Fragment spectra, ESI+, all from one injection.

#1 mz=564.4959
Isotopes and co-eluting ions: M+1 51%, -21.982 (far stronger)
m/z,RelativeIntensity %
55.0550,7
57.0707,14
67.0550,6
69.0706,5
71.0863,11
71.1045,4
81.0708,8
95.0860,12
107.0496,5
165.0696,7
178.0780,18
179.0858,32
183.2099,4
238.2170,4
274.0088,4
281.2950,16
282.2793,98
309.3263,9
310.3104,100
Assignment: Ion formula C33H67NNaO4+; adduct and structure open. Another ion of the same compound would help confirm this. tR 899 s. CE 55.

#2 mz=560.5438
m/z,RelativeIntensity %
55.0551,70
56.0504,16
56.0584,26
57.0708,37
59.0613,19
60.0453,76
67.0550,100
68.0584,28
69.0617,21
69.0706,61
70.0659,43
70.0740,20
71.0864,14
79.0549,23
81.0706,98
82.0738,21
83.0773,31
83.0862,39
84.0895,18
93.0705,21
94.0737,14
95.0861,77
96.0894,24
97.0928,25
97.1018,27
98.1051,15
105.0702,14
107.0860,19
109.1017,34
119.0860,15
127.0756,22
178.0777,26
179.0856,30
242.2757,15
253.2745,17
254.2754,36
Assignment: Fragments with one fitting formula: 127.0756 C7H11O2+, 119.0860 C9H11+, 109.1017 C8H13+, 107.0860 C8H11+, 105.0702 C8H9+, 97.1018 C7H13+, 95.0861 C7H11+, 93.0705 C7H9+, 83.0862 C6H11+, 81.0706 C6H9+, 79.0549 C6H7+, 71.0864 C5H11+, 70.0659 C4H8N+, 69.0706 C5H9+, 67.0550 C5H7+. The spectrum may be mixed. tR 900 s. CE 55.

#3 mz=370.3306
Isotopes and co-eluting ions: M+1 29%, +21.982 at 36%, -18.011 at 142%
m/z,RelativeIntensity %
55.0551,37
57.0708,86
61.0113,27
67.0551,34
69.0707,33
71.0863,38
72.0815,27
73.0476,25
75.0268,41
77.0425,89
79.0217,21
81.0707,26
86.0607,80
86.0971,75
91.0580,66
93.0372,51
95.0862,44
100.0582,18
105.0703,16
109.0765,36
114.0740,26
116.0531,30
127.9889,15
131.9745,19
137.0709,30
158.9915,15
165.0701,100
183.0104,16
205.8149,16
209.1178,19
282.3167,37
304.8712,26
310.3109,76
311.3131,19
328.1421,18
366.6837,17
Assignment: Ion formula probably C22H44NO3+. A better scan would help confirm this. tR 900 s. CE 55.

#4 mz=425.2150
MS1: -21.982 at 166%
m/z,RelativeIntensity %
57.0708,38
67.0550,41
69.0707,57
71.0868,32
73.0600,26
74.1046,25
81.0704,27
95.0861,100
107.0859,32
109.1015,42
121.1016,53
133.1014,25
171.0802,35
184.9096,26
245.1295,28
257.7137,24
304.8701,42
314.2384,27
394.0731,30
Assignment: Fragments with one fitting formula: 133.1014 C10H13+, 121.1016 C9H13+, 109.1015 C8H13+, 107.0859 C8H11+, 95.0861 C7H11+, 81.0704 C6H9+, 69.0707 C5H9+, 67.0550 C5H7+. tR 901 s. CE 55.

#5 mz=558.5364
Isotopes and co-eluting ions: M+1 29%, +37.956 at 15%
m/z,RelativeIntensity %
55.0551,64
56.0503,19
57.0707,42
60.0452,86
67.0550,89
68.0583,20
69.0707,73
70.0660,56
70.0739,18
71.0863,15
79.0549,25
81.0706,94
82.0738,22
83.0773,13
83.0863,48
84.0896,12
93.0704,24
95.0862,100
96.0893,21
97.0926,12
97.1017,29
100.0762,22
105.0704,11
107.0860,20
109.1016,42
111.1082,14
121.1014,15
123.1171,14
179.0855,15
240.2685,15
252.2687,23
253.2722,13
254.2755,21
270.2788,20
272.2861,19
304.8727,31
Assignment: Fragments with one fitting formula: 123.1171 C9H15+, 121.1014 C9H13+, 109.1016 C8H13+, 107.0860 C8H11+, 105.0704 C8H9+, 100.0762 C5H10NO+, 97.1017 C7H13+, 95.0862 C7H11+, 93.0704 C7H9+, 83.0863 C6H11+, 81.0706 C6H9+, 79.0549 C6H7+, 71.0863 C5H11+, 70.0660 C4H8N+, 69.0707 C5H9+, 67.0550 C5H7+, 60.0452 C2H6NO+. Formula candidates: C36H68N3O+ (score 0.11, explains 67%). tR 903 s. CE 55.

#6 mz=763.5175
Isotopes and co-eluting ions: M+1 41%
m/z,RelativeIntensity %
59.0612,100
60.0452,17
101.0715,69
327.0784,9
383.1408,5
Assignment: Fragments with one fitting formula: 101.0715 C4H9N2O+, 60.0452 C2H6NO+, 59.0612 C2H7N2+. tR 910 s. CE 55.

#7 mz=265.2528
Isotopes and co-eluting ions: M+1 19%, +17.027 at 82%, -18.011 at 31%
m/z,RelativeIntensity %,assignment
55.0550,64,C4H7+
62.0758,15,
67.0550,51,C5H7+
69.0706,66,C5H9+
73.9579,16,
79.0549,30,C6H7+
81.0705,52,C6H9+
83.0861,26,C6H11+
93.0704,46,C7H9+
95.0860,55,C7H11+
96.9185,16,
97.1017,37,C7H13+
107.0861,27,C8H11+
109.1016,29,C8H13+
111.0388,15,
114.0267,15,
121.1016,24,C9H13+
151.1122,16,C10H15O+
202.9257,36,
202.9370,100,
219.1743,38,
Assignment: Ion formula C18H33O+; adduct and structure open. (p = 1.00). tR 918 s. CE 55.

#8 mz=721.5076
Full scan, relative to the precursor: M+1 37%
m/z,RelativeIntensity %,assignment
58.0660,21,C3H8N+
59.0612,100,C2H7N2+
60.0564,12,
202.2084,32,
304.8676,19,
327.0787,4,
376.1391,4,
383.1404,4,
Assignment: Ion formula probably C44H70N2O4P+. Another ion of the same compound would help confirm this. (p = 0.62). tR 924 s. CE 55.

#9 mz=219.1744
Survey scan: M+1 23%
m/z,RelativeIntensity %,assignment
79.0547,6,C6H7+
81.0704,10,C6H9+
93.0707,7,C7H9+
97.0764,7,
105.0705,6,C8H9+
107.0608,8,
107.0861,14,C8H11+
107.1439,5,
109.0767,6,
110.0716,7,
119.0857,15,C9H11+
121.1014,20,C9H13+ loss of C6H10O
131.0859,7,C10H11+ loss of C5H12O
133.1013,18,C10H13+ loss of C5H10O
134.0714,6,
135.0667,8,
136.0871,11,
140.9916,7,
161.0959,9,C11H13O+ loss of C4H10
161.1327,11,C12H17+ loss of C3H6O
178.1088,6,
187.1128,6,
203.1434,100,C14H19O+ loss of CH4
219.1747,83,C15H23O+ precursor
Assignment: [M+H-H2O]+ of C15H24O2; a weak lead is 3,5-Di-tert-butyl-4-hydroxybenzyl alcohol, CC(C)(C)c1cc(CO)cc(C(C)(C)C)c1O or something close to it. (p = 0.56). tR 925 s. CE 55.
Ranked candidates for C15H24O2 [M+H-H2O]+: 3,5-Di-tert-butyl-4-hydroxybenzyl alcohol, CC(C)(C)c1cc(CO)cc(C(C)(C)C)c1O, p=31% | 2,6-di-tert-butyl-4-methoxyphenol, COc1cc(C(C)(C)C)c(O)c(C(C)(C)C)c1, p=3% | none of these, p=66%

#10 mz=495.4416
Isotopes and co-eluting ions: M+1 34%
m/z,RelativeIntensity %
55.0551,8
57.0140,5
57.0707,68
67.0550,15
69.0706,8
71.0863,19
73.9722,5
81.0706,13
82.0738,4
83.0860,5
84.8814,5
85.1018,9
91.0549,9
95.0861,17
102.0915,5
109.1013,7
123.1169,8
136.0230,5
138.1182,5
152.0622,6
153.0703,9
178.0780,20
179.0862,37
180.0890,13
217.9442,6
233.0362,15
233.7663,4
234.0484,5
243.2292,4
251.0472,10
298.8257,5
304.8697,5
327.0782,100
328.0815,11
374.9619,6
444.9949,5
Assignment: Fragments with one fitting formula: 123.1169 C9H15+, 109.1013 C8H13+, 95.0861 C7H11+, 91.0549 C7H7+, 85.1018 C6H13+, 83.0860 C6H11+, 81.0706 C6H9+, 71.0863 C5H11+, 69.0706 C5H9+, 67.0550 C5H7+, 57.0707 C4H9+. tR 925 s. CE 55.

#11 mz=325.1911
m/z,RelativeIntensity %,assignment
57.0707,13,C4H9+
69.0706,7,C5H9+
71.0863,8,C5H11+
75.0269,18,
81.0705,4,C6H9+
86.0971,9,C5H12N+
88.0764,28,C4H10NO+
93.0372,47,
102.0918,7,C5H12NO+
116.0531,7,
178.0780,48,C14H10+•
179.0859,100,C14H11+
180.0888,6,
284.2950,39,
Assignment: Ion formula probably C20H25N2O2+. This spectrum alone may not be enough to confirm it. (p = 0.84) The spectrum may be mixed. tR 927 s. CE 55.

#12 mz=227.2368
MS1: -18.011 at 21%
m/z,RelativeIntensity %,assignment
55.0551,58,C4H7+
55.8945,19,
57.0707,41,C4H9+
67.0549,51,C5H7+
69.0706,100,C5H9+
71.0432,21,
74.0351,21,
81.0706,41,C6H9+
83.0861,28,C6H11+
88.9512,24,
93.0705,24,
95.0861,64,C7H11+
109.1018,36,C8H13+
115.1157,30,
134.0961,28,
168.1862,24,
Assignment: Ion formula probably C15H31O+. This spectrum alone may not be enough to confirm it. (p = 0.84). tR 930 s. CE 55.

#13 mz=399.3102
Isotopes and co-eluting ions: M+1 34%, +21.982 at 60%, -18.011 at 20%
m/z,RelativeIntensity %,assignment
55.9122,7,
57.0707,12,C4H9+
57.9440,6,
74.0310,7,
77.0036,8,
81.0705,10,C6H9+
111.0445,100,C6H7O2+
118.0248,8,
147.0990,7,
147.1160,7,
244.2484,6,
293.9009,7,
304.8760,63,
Assignment: Ion formula probably C23H43O5+. A better scan would help confirm this. (p = 0.77). tR 936 s. CE 55.

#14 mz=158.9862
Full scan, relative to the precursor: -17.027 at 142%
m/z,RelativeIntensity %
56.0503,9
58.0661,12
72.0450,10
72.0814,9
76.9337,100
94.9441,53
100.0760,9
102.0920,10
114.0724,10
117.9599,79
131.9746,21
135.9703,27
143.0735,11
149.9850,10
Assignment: Reads as inorganic or metal-containing ion. (p = 0.80). tR 936 s. CE 55.

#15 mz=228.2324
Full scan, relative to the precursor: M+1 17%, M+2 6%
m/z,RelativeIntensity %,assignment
55.0551,92,C4H7+
55.9114,8,
56.0504,15,C3H6N+
57.0708,37,C4H9+
60.0452,18,C2H6NO+
67.0550,100,C5H7+
68.0318,10,
68.0688,9,
69.0706,77,C5H9+
70.0660,11,C4H8N+
71.0500,33,C4H7O+
77.0083,11,
79.0551,9,C6H7+
81.0706,84,C6H9+
83.0862,36,C6H11+
95.0606,8,
95.0861,88,C7H11+
97.1017,16,C7H13+
107.0607,9,
109.1018,27,C8H13+
110.0720,10,
120.0560,9,
124.8602,10,
145.0636,9,
146.0716,16,
147.0670,11,
149.0831,8,
161.0824,12,
165.9567,9,
187.0979,14,
188.0934,10,
189.7865,10,
202.1607,70,
210.2219,12,C14H28N+ loss of H2O
228.2329,82,C14H30NO+ precursor
Assignment: Likely formula C14H29NO ([M+H]+, ion C14H30NO+). (p = 0.76). tR 941 s. CE 55.

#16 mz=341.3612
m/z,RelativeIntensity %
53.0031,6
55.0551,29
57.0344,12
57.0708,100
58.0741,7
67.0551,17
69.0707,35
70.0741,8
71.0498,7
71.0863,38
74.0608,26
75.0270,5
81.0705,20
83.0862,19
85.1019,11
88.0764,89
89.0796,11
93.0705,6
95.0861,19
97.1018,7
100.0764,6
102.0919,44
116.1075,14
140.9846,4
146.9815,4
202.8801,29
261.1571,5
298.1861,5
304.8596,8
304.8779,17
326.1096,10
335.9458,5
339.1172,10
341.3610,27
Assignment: Likely formula C22H45NO ([M+H]+, ion C22H46NO+). The selected precursor is its M+1 isotope peak. (p = 0.81) The spectrum may be mixed. tR 942 s. CE 55.

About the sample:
Organism: Bacteroides fragilis
Instrument: Thermo Q-Exactive HF
Preparation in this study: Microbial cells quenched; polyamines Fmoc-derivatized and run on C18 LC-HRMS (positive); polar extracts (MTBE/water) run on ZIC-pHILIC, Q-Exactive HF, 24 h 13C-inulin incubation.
Time: 24 h
Treatment: 13C-labelled inulin tracer
Material: microbial cells
Strain: ATCC 25285
Method: Fmoc-derivatization-LC-HRMS
Dataset: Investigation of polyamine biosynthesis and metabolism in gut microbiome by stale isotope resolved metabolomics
